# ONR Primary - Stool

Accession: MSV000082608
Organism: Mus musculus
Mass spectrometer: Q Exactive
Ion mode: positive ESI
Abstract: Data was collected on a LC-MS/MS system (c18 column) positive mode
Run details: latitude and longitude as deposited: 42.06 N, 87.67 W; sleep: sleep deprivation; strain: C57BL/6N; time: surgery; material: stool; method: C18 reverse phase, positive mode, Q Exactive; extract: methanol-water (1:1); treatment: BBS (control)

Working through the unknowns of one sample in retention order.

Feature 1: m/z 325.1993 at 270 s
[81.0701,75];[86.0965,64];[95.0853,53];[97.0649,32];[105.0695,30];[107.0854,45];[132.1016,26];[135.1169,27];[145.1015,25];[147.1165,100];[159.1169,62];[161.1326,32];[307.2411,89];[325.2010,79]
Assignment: Fragments with one fitting formula: 161.1326 C12H17+, 159.1169 C12H15+, 147.1165 C11H15+, 145.1015 C11H13+, 135.1169 C10H15+, 132.1016 C6H14NO2+, 107.0854 C8H11+, 105.0695 C8H9+, 97.0649 C6H9O+, 95.0853 C7H11+, 86.0965 C5H12N+, 81.0701 C6H9+. Often a marker: 86.0965 (leucine or isoleucine immonium); isomers are possible. No formula scored well. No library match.

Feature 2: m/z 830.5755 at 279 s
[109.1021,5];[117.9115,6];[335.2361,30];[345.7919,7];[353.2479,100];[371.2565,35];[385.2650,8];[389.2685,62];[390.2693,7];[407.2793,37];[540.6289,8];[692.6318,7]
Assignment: Ion C48H80NO10+, likely [2M+NH4]+ of C24H38O5; structure open. Class: Steroids and steroid derivatives. This ion alone may not settle the call. Confidence 0.84.
Fragment ions: 407.2793: C24H39O5+; 389.2685: C24H37O4+; 371.2565: C24H35O3+; 353.2479: C24H33O2+; 335.2361: C24H31O+

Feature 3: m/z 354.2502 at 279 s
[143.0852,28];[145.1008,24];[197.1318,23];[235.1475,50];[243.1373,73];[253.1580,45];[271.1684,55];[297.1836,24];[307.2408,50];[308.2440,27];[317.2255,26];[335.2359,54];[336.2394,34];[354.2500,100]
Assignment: Ion formula C24H33O2+; adduct and structure open. The selected precursor is its M+1 isotope peak. Confidence 0.98.

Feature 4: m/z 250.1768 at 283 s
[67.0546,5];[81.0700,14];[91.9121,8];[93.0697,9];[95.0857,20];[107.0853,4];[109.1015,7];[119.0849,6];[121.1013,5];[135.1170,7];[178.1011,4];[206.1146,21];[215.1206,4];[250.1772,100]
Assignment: Ion C13H25NNaO2+, likely [M+Na]+ of C13H25NO2; structure open. This ion alone may not settle the call. Confidence 0.78.
Fragment ions: 250.1772: precursor; 206.1146: C10H17NNaO2+ (C3H8 lost); 135.1170: C10H15+; 121.1013: C9H13+; 119.0849: C9H11+; 109.1015: C8H13+; 107.0853: C8H11+; 95.0857: C7H11+; 93.0697: C7H9+; 81.0700: C6H9+; 67.0546: C5H7+

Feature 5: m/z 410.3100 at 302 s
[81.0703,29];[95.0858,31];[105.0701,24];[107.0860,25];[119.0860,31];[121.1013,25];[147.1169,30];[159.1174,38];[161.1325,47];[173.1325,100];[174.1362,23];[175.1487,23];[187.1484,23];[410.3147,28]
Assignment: Fragments with one fitting formula: 173.1325 C13H17+, 161.1325 C12H17+, 147.1169 C11H15+, 121.1013 C9H13+, 119.0860 C9H11+, 107.0860 C8H11+, 105.0701 C8H9+, 95.0858 C7H11+, 81.0703 C6H9+. No formula scored well. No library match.

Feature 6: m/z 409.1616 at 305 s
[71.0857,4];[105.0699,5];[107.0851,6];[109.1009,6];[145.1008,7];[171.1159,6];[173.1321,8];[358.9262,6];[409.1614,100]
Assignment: Ion formula probably C22H26NaO6+. A better scan would help confirm this. Confidence 0.74.
Fragment ions: 409.1614: precursor; 173.1321: C13H17+; 171.1159: C13H15+; 145.1008: C11H13+; 109.1009: C8H13+; 107.0851: C8H11+; 105.0699: C8H9+; 71.0857: C5H11+

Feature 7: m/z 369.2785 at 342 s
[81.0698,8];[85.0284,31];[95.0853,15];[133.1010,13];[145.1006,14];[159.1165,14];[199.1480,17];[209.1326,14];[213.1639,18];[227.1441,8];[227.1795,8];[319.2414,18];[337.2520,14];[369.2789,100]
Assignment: Ion C25H37O2+, likely [M+H-2H2O]+ of C25H40O4; structure open. Class: Steroids and steroid derivatives. Confidence 0.82.
Fragment ions: 369.2789: precursor; 337.2520: C24H33O+ (CH4O lost); 319.2414: C24H31+ (CH6O2 lost); 227.1795: C17H23+; 213.1639: C16H21+; 209.1326: C16H17+; 199.1480: C15H19+; 159.1165: C12H15+; 145.1006: C11H13+; 133.1010: C10H13+; 95.0853: C7H11+; 85.0284: C4H5O2+; 81.0698: C6H9+

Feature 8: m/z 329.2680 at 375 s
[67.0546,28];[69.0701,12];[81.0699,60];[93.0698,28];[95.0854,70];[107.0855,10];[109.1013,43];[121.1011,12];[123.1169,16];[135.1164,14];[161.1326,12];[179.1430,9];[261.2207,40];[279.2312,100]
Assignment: Ion C19H37O4+, likely [M+H]+ of C19H36O4; structure open. Confidence 0.83.
Fragment ions: 279.2312: C18H31O2+ (CH6O2 lost); 261.2207: C18H29O+ (CH8O3 lost); 179.1430: C12H19O+; 161.1326: C12H17+; 135.1164: C10H15+; 123.1169: C9H15+; 121.1011: C9H13+; 109.1013: C8H13+; 107.0855: C8H11+; 95.0854: C7H11+; 93.0698: C7H9+; 81.0699: C6H9+; 69.0701: C5H9+; 67.0546: C5H7+

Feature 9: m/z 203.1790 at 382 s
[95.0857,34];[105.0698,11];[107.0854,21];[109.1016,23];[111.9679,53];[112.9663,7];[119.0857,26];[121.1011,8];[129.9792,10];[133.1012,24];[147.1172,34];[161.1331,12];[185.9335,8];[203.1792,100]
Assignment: Ion formula C15H23+; adduct and structure open. Confidence 1.00.
Fragment ions: 203.1792: precursor; 161.1331: C12H17+ (C3H6 lost); 147.1172: C11H15+ (C4H8 lost); 133.1012: C10H13+ (C5H10 lost); 121.1011: C9H13+ (C6H10 lost); 119.0857: C9H11+ (C6H12 lost); 109.1016: C8H13+ (C7H10 lost); 107.0854: C8H11+ (C7H12 lost); 105.0698: C8H9+ (C7H14 lost); 95.0857: C7H11+

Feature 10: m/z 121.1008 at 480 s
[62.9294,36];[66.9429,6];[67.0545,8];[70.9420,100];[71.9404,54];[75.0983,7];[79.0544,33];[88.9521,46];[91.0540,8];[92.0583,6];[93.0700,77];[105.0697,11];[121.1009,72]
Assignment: Ion formula C9H13+; adduct and structure open.

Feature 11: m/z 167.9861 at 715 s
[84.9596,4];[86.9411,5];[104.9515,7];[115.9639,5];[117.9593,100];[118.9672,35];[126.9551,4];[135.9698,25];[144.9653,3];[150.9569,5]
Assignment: Reads as inorganic or metal-containing ion. Confidence 0.80.
